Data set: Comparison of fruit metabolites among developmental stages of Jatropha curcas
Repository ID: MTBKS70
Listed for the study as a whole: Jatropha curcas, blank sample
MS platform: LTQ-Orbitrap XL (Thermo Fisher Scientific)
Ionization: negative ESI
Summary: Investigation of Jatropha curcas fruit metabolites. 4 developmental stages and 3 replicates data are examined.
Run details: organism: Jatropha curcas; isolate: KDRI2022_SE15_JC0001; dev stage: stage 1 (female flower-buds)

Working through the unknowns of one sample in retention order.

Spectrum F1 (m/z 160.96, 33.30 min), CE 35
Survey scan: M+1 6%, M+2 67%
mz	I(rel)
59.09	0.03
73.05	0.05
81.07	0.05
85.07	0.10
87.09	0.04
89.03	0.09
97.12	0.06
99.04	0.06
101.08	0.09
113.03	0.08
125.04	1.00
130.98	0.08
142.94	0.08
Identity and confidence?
Ion formula probably C6H3Cl2O-. This scan alone may not settle the call.

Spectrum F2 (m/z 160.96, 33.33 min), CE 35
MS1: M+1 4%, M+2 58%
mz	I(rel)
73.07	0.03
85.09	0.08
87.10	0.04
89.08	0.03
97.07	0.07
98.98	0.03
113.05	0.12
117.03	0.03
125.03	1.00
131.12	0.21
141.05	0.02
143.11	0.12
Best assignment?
Ion formula probably C6H3Cl2O-. This scan alone may not settle the call.

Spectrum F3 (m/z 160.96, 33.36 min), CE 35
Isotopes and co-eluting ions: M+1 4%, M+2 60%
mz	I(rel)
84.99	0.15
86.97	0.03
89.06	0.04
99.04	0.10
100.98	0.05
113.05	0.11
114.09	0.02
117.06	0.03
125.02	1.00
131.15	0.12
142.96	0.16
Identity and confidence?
Ion formula probably C6H3Cl2O-. This scan alone may not settle the call.

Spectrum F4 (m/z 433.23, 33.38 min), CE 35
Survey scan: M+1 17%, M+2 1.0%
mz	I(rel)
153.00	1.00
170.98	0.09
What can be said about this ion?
A weak lead: LPA 18:2, C21H39O7P, [M-H]-. This scan alone may not settle the call.

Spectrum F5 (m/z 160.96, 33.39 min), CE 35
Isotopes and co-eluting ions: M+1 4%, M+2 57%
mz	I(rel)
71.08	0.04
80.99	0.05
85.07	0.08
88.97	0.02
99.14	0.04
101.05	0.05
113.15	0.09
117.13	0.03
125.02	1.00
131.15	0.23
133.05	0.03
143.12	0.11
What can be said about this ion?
Ion formula probably C6H3Cl2O-. This scan alone may not settle the call.

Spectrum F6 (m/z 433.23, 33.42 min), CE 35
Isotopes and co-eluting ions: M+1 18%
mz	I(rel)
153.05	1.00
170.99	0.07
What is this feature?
Ion formula probably C21H38O7P-. This scan alone may not settle the call.

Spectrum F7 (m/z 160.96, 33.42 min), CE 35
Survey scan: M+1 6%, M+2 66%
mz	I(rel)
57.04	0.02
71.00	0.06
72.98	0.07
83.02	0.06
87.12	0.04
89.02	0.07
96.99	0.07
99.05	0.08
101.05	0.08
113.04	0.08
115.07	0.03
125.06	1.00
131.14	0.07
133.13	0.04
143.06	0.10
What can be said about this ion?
Ion formula probably C6H3Cl2O-. This scan alone may not settle the call.

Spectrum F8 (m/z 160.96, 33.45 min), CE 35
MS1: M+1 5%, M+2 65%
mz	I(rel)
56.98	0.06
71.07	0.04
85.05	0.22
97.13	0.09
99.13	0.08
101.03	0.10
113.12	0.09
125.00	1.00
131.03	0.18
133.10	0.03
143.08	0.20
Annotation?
Ion formula probably C6H3Cl2O-. This scan alone may not settle the call.

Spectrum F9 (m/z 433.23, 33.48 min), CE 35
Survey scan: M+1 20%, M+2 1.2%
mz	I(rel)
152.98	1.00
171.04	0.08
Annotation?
Ion formula probably C21H38O7P-. This scan alone may not settle the call.

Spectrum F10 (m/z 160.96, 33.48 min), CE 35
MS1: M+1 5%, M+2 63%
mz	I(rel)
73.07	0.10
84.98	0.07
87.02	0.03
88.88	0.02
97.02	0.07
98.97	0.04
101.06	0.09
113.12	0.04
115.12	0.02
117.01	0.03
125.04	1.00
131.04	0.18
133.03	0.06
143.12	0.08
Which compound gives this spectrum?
Ion formula probably C6H3Cl2O-. This scan alone may not settle the call.

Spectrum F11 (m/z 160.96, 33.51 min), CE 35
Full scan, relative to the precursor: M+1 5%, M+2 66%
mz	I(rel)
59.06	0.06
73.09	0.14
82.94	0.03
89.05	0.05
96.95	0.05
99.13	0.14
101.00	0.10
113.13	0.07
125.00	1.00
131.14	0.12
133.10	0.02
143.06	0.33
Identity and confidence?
Ion formula probably C6H3Cl2O-. This scan alone may not settle the call.

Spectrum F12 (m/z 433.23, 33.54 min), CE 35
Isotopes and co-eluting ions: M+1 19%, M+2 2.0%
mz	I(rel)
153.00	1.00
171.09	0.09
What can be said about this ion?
Ion formula probably C21H38O7P-. This scan alone may not settle the call.

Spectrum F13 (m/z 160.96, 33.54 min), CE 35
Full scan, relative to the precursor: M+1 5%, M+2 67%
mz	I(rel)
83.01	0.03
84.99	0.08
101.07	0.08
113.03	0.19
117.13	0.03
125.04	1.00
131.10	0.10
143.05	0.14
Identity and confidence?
Ion formula probably C6H3Cl2O-. This scan alone may not settle the call.

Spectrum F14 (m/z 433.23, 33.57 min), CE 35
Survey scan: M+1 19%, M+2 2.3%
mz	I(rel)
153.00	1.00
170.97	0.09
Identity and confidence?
A weak lead: LPA 18:2, C21H39O7P, [M-H]-. This scan alone may not settle the call.

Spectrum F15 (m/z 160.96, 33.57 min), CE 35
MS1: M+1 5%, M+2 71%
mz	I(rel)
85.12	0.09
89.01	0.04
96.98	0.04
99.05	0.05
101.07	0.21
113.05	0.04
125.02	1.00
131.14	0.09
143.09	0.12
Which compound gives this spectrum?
Ion formula probably C6H3Cl2O-. This scan alone may not settle the call.

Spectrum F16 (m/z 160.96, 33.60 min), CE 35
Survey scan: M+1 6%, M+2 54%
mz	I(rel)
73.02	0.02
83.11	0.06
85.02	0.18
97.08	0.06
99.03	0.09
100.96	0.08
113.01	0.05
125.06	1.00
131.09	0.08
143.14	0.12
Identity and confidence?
Ion formula probably C6H3Cl2O-. This scan alone may not settle the call.

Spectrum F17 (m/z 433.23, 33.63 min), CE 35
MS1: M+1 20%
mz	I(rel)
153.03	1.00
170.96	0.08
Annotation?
Ion formula probably C21H38O7P-. This scan alone may not settle the call.

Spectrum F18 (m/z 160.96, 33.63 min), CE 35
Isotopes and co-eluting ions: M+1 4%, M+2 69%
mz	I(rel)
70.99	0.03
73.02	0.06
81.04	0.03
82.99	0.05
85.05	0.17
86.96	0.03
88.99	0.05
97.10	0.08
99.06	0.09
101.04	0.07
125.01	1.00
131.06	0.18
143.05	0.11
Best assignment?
Ion formula C6H3Cl2O-; adduct and structure open. This scan alone may not settle the call.

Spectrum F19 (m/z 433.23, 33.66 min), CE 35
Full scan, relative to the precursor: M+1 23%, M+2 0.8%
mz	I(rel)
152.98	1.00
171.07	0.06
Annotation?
Ion formula probably C21H38O7P-. This scan alone may not settle the call.
